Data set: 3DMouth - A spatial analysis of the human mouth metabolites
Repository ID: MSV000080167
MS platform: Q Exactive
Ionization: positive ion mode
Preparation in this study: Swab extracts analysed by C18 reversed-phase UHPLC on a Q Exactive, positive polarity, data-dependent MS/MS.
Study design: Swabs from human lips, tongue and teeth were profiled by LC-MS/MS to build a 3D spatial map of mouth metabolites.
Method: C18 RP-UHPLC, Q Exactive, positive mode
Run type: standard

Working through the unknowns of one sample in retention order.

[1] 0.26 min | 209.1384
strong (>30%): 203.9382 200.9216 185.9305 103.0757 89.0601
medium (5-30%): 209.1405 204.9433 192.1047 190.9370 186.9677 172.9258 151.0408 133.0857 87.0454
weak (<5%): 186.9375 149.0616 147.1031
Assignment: The ion is C9H21O5+. Some main peaks are unassigned, so the spectrum may be mixed.

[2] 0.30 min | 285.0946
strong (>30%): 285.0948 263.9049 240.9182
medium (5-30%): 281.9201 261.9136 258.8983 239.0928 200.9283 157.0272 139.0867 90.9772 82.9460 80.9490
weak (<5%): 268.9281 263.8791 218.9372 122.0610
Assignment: Best ion formula, uncertain: C11H18NaO7+. This ion alone may not settle the call. Some main peaks are unassigned, so the spectrum may be mixed.

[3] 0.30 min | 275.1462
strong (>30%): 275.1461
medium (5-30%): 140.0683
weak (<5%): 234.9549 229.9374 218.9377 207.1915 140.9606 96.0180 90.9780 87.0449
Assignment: Reads as inorganic or metal-containing ion. This scan alone may not settle the call. (p = 0.78)

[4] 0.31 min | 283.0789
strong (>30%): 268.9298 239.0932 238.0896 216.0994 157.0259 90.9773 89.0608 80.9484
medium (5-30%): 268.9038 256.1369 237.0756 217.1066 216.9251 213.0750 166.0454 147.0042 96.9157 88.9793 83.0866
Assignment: Neutral losses: CH2O2 to 237.0756. By mass alone: 89.0608 C4H9O2+, 83.0866 C6H11+.

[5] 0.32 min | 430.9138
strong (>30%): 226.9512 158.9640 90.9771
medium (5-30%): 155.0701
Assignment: Reads as inorganic or metal-containing ion. (p = 0.80)

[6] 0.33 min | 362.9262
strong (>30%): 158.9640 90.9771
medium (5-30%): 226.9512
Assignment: Probably not a sample metabolite as such: salt cluster ion, C5H5O10Na6+. (p = 0.94)

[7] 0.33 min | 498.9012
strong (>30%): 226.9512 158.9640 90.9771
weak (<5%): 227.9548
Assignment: Probably not a sample metabolite as such: salt cluster ion, C7H3O10F6Na6+. (p = 0.96)

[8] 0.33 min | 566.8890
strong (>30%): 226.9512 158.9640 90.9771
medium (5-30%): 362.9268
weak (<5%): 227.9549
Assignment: Reads as inorganic or metal-containing ion. (p = 0.80)

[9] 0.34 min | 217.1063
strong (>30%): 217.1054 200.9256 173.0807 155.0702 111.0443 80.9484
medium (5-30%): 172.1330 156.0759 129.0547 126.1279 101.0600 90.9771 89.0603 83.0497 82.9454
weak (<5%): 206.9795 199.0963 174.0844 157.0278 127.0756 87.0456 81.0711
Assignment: By mass alone: 89.0603 C4H9O2+.

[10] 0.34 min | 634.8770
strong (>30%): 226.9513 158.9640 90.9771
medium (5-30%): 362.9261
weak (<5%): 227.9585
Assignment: Reads as inorganic or metal-containing ion. (p = 0.80)

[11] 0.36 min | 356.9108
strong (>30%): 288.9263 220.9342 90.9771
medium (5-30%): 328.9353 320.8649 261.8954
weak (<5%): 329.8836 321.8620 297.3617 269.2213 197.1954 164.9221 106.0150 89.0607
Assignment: Reads as inorganic or metal-containing ion. This scan alone may not settle the call. (p = 0.75)

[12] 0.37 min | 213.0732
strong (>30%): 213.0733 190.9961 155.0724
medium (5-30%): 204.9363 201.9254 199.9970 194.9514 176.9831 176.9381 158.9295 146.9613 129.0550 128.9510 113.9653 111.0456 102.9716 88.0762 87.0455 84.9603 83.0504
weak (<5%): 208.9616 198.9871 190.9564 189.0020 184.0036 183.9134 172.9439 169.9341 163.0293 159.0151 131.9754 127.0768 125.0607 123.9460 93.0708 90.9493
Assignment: Best ion formula, uncertain: C8H14NaO5+. This ion alone may not settle the call. Some main peaks are unassigned, so the spectrum may be mixed.

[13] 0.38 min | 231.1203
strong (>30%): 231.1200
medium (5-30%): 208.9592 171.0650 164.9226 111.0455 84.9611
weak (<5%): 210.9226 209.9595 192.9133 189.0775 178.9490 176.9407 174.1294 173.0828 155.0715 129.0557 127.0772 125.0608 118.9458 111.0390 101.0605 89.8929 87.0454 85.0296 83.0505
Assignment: Best ion formula, uncertain: C9H20NaO5+. This scan alone may not settle the call.

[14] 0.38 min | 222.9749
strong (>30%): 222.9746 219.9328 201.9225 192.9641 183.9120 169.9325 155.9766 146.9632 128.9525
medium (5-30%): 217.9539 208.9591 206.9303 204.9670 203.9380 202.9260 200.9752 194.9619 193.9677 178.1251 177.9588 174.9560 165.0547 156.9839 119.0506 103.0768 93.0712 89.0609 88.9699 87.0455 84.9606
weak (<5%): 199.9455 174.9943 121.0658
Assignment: Reads as inorganic or metal-containing ion. (p = 0.80)

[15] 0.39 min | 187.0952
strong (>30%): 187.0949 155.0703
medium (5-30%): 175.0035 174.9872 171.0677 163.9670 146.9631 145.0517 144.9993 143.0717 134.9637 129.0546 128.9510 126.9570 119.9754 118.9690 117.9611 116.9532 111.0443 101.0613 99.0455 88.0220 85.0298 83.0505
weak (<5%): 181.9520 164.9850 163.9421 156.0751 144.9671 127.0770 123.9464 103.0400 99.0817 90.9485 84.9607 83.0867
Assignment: Neutral losses: CH4O to 155.0703.

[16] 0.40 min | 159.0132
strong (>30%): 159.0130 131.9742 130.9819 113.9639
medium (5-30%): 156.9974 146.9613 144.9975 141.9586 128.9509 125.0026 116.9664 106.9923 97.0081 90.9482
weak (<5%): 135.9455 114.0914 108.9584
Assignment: Reads as inorganic or metal-containing ion. (p = 0.80)
